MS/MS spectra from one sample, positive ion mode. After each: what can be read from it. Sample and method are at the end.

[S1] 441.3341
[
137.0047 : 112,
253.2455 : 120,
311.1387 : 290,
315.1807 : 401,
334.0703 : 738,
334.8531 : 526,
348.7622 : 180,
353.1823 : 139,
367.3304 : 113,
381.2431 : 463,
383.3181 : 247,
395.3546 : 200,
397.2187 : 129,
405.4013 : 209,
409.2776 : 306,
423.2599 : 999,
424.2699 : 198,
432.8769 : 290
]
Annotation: The ion is C24H45N2O5+. Another ion of the same compound would help confirm this. Much of the strong signal is not assigned to this ion. Retention time: 6.3 min.

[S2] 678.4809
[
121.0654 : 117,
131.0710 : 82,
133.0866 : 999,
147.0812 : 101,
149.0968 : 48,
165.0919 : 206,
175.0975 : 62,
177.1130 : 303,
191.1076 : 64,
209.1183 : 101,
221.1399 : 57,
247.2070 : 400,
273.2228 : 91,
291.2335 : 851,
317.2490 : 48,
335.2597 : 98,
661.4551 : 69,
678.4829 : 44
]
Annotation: [M+NH4]+ of C35H64O11; a weak lead is CCCCCCCCCc1ccc(OCCOCCOCCOCCOCCOCCOCCOCCOCCOCCO)cc1 or something close to it. Likely class: Phenol ethers. (p = 0.53). Retention time: 6.3 min.
Candidates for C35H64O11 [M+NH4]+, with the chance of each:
- 0.34 CCCCCCCCCc1ccc(OCCOCCOCCOCCOCCOCCOCCOCCOCCOCCO)cc1
- 0.06 CC(C)CC(C)CC(C)c1ccc(OCCOCCOCCOCCOCCOCCOCCOCCOCCOCCO)cc1
- 0.06 CCC(C)CCC(CC)c1ccc(OCCOCCOCCOCCOCCOCCOCCOCCOCCOCCO)cc1
- 0.04 CCCCCCC(C)(C)c1ccc(OCCOCCOCCOCCOCCOCCOCCOCCOCCOCCO)cc1
- 0.03 CC(C)CCCCCCc1ccc(OCCOCCOCCOCCOCCOCCOCCOCCOCCOCCO)cc1
- 0.47 other

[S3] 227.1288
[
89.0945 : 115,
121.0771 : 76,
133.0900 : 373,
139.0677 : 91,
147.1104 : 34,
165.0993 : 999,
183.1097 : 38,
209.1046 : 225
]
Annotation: The ion is C12H19O4+. This scan alone may not settle the call. Much of the strong signal is not assigned to this ion. Retention time: 6.3 min.

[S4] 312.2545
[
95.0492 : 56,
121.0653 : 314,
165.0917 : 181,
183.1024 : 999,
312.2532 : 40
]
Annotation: [M+NH4]+ of C18H30O3; best candidate, uncertain: NP-40, CC(C)(C)CC(C)(C)c1ccc(OCCOCCO)cc1. (p = 0.50). Retention time: 6.3 min.
Candidates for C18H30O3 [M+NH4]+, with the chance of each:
- 0.50 NP-40, CC(C)(C)CC(C)(C)c1ccc(OCCOCCO)cc1
- 0.50 other

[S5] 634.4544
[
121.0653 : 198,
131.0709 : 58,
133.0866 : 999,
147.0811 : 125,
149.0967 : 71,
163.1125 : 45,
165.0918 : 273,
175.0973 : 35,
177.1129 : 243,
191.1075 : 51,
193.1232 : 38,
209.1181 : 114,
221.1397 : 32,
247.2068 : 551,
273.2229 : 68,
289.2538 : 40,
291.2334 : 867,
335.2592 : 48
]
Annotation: [M+NH4]+ of C33H60O10; best candidate, uncertain: Nonoxynol-9, CCCCCCCCCc1ccc(OCCOCCOCCOCCOCCOCCOCCOCCOCCO)cc1. Likely class: Phenol ethers. (p = 0.52). Retention time: 6.4 min.
Candidates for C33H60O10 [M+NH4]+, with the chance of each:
- 0.52 Nonoxynol-9, CCCCCCCCCc1ccc(OCCOCCOCCOCCOCCOCCOCCOCCOCCO)cc1
- 0.07 CCC(C)CCC(CC)c1ccc(OCCOCCOCCOCCOCCOCCOCCOCCOCCO)cc1
- 0.06 CCC(C)CC(C)(CC)c1ccc(OCCOCCOCCOCCOCCOCCOCCOCCOCCO)cc1
- 0.05 CCCCCCC(C)(C)c1ccc(OCCOCCOCCOCCOCCOCCOCCOCCOCCO)cc1
- 0.30 other

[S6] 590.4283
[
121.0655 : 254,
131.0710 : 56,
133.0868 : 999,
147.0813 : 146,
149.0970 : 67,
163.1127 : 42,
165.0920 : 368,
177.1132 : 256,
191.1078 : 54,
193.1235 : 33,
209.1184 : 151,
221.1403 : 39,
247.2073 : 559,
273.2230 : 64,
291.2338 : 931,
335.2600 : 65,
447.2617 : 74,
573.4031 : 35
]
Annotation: [M+NH4]+ of C31H56O9; a weak lead is CCCCCCCCCc1ccc(OCCOCCOCCOCCOCCOCCOCCOCCO)cc1 or something close to it. (p = 0.52). Retention time: 6.5 min.
Candidates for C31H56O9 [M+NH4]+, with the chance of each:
- 0.32 CCCCCCCCCc1ccc(OCCOCCOCCOCCOCCOCCOCCOCCO)cc1
- 0.06 CCCCCCC(C)(C)c1ccc(OCCOCCOCCOCCOCCOCCOCCOCCO)cc1
- 0.04 CCC(C)CCC(CC)c1ccc(OCCOCCOCCOCCOCCOCCOCCOCCO)cc1
- 0.04 CCCCC(CCCC)c1ccc(OCCOCCOCCOCCOCCOCCOCCOCCO)cc1
- 0.03 CCCCCC(C)(CC)c1ccc(OCCOCCOCCOCCOCCOCCOCCOCCO)cc1
- 0.51 other

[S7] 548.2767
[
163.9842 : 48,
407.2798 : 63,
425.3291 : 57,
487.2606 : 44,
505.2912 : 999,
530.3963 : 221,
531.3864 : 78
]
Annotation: The ion is C27H44NNaO7P+. This scan alone may not settle the call. Much of the strong signal is not assigned to this ion. Retention time: 6.5 min.

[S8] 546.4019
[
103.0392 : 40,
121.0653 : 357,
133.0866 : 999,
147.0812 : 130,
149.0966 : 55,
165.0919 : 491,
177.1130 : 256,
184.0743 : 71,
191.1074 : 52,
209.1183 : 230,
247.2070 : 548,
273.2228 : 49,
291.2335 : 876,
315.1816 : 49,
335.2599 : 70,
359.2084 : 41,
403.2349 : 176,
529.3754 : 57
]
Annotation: [M+NH4]+ of C29H52O8; a weak lead is CCCCCCCCCc1ccc(OCCOCCOCCOCCOCCOCCOCCO)cc1 or something close to it. (p = 0.51). Retention time: 6.6 min.
Candidates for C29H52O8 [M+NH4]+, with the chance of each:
- 0.21 CCCCCCCCCc1ccc(OCCOCCOCCOCCOCCOCCOCCO)cc1
- 0.17 CCCCCCC(C)(C)c1ccc(OCCOCCOCCOCCOCCOCCOCCO)cc1
- 0.62 other

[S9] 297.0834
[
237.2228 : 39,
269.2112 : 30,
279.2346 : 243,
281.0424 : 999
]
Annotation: Reads as siloxane background ion. This scan alone may not settle the call. (p = 0.93). Retention time: 6.6 min.

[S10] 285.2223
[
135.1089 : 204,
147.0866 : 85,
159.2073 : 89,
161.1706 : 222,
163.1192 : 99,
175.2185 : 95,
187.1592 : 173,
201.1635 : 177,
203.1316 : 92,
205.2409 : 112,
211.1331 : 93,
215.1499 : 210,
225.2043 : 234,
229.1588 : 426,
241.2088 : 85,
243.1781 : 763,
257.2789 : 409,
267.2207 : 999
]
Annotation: The ion is C20H29O+. This scan alone may not settle the call. Much of the strong signal is not assigned to this ion. Retention time: 6.7 min.

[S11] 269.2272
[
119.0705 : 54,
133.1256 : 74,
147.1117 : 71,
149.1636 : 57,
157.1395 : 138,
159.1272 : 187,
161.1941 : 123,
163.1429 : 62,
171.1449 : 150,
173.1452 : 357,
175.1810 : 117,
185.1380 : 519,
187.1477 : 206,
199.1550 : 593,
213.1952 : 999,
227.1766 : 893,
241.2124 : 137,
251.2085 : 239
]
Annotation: Best ion formula, uncertain: C20H29+. This scan alone may not settle the call. Much of the strong signal is not assigned to this ion. Retention time: 6.8 min.

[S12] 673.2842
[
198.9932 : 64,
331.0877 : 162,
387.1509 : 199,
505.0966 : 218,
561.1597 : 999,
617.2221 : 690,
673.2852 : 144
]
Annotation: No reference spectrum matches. Ranked ion formulas (unconfirmed): C33H46NaO13+ 0.56; C35H45O13+ 0.17. Top candidate: [M+Na]+ of C33H46O13. Precursor loses C4H8 to 617.2221. Retention time: 6.8 min.

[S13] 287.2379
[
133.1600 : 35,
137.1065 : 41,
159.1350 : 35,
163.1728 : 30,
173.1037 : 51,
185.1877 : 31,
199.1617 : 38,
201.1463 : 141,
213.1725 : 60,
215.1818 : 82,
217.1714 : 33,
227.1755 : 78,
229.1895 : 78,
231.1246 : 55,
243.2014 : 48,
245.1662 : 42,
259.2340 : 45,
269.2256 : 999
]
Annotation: Likely formula C20H30O ([M+H]+, ion C20H31O+). (p = 0.80). Retention time: 6.8 min.

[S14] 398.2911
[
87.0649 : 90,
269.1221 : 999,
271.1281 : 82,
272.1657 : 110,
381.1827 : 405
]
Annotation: Best ion formula, uncertain: C22H40NO5+. Much of the strong signal is not assigned to this ion. Retention time: 6.9 min.

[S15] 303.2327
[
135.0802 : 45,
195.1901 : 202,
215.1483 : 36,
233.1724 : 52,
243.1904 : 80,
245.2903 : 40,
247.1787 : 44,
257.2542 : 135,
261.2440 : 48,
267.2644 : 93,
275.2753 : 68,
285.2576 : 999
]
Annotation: The ion is C20H31O2+. This scan alone may not settle the call. Much of the strong signal is not assigned to this ion. Retention time: 6.9 min.

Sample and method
Species: Homo sapiens
Mass spectrometer: LTQ Velos ETD
Preparation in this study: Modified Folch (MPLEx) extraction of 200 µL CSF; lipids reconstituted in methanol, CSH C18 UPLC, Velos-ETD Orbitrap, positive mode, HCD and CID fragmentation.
Method: lipidomics LC-MS/MS positive mode
Clinical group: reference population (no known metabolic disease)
Material: cerebrospinal fluid
Data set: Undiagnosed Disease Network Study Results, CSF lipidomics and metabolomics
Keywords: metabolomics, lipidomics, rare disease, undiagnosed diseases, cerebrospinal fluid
